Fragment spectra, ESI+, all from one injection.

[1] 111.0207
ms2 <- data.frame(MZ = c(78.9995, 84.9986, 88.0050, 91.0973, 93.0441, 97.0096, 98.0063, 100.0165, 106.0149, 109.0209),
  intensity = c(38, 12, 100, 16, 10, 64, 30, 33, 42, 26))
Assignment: Ion formula probably C2H8O3P+. A better scan would help confirm this. Much of the strong signal is not assigned to this ion. Retention 9.0 min.

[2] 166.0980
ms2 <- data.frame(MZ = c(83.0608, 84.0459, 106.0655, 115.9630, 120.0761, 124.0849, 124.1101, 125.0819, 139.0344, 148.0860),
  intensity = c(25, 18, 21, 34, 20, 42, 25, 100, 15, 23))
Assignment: Mass differences fit H2O to 148.0860. Low-mass fragments fit 106.0655 C7H8N+, 83.0608 C4H7N2+. Formula: undetermined. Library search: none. Retention 9.0 min.

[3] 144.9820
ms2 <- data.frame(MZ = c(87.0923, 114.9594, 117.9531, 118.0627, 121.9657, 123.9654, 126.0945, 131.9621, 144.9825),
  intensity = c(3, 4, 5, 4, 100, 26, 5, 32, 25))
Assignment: Likely inorganic or metal-containing ion. Retention 9.2 min.

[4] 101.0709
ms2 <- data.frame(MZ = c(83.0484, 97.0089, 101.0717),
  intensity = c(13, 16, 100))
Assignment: Ion formula probably C4H9N2O+. Retention 9.3 min.

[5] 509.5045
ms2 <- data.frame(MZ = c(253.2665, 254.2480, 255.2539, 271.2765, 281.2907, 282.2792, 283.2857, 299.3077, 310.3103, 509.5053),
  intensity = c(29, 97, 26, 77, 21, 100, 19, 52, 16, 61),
  ann = c(NA, "C16H32NO+", NA, NA, NA, "C18H36NO+", NA, NA, "C20H40NO+", "C32H65N2O2+ precursor"))
Assignment: Tentatively N-[2-(tetradecanoylamino)ethyl]hexadecanamide, CCCCCCCCCCCCCCCC(=O)NCCNC(=O)CCCCCCCCCCCCC or a related isomer (C32H64N2O2, [M+H]+). A better scan would help confirm this. Retention 9.3 min.
Chance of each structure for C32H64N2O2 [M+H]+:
- N-[2-(tetradecanoylamino)ethyl]hexadecanamide, CCCCCCCCCCCCCCCC(=O)NCCNC(=O)CCCCCCCCCCCCC (0.68)
- not listed (0.32)

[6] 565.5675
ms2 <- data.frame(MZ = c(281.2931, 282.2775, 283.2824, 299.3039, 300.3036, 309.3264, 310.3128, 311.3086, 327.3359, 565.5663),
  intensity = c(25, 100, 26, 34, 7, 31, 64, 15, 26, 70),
  ann = c("C18H37N2+", "C18H36NO+", NA, "C18H39N2O+", NA, "C20H41N2+", NA, NA, "C20H43N2O+", "C36H73N2O2+ precursor"))
Assignment: Likely N-[2-(hexadecanoylamino)ethyl]octadecanamide, CCCCCCCCCCCCCCCCCC(=O)NCCNC(=O)CCCCCCCCCCCCCCC or a close isomer (C36H72N2O2, [M+H]+). Retention 9.5 min.
Chance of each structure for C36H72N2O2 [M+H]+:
- N-[2-(hexadecanoylamino)ethyl]octadecanamide, CCCCCCCCCCCCCCCCCC(=O)NCCNC(=O)CCCCCCCCCCCCCCC (0.71)
- not listed (0.29)

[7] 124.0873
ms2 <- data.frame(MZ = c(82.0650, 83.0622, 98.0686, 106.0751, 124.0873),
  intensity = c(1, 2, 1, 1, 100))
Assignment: Ion formula probably C6H10N3+. A better scan would help confirm this. Retention 9.6 min.

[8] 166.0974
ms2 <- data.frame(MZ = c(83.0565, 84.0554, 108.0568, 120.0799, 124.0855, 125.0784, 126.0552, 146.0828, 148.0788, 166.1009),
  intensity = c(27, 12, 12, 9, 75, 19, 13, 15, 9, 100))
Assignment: Mass differences fit C2H2O to 124.0855. Low-mass fragments fit 120.0799 C8H10N+. Formula: undetermined. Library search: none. Retention 9.6 min.

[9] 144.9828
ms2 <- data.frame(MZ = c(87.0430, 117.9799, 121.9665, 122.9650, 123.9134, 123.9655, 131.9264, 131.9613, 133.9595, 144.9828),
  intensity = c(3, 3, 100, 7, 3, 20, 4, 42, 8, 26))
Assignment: Likely inorganic or metal-containing ion. Retention 9.7 min.

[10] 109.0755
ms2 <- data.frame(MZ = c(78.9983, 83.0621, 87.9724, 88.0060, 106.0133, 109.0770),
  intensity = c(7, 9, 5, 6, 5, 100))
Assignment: Ion formula probably C6H9N2+. A better scan would help confirm this. Retention 9.8 min.

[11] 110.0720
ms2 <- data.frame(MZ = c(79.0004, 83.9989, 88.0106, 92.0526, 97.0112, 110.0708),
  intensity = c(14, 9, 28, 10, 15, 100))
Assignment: The ion is C5H8N3+. A better scan would help confirm this. Retention 9.9 min.

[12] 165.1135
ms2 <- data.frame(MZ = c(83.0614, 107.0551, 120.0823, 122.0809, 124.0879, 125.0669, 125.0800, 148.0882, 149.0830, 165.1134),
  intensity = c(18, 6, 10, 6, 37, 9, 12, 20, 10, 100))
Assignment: The ion is C8H13N4+. A better scan would help confirm this. Retention 9.9 min.

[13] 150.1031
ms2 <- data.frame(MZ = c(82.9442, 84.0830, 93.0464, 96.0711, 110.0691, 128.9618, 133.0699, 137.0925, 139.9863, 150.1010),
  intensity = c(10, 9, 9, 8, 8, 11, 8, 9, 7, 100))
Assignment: Ion formula probably C8H12N3+. A better scan would help confirm this. Retention 9.9 min.

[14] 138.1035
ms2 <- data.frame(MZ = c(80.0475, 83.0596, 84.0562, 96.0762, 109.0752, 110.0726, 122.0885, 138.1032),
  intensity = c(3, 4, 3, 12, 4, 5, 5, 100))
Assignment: Ion formula probably C7H12N3+. A better scan would help confirm this. Retention 9.9 min.

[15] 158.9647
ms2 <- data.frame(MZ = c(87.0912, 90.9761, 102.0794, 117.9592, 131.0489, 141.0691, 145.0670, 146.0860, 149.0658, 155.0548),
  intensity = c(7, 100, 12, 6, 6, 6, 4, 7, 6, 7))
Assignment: Probably not a sample metabolite as such: salt cluster ion, C2H2O4Na3+. A better scan would help confirm this. Retention 10.0 min.

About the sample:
Acquired on: maXis
Sample metadata: run type: blank; method: C18 reverse phase, positive ESI, maXis Impact HD
Project: HMP cultures full set
Accession: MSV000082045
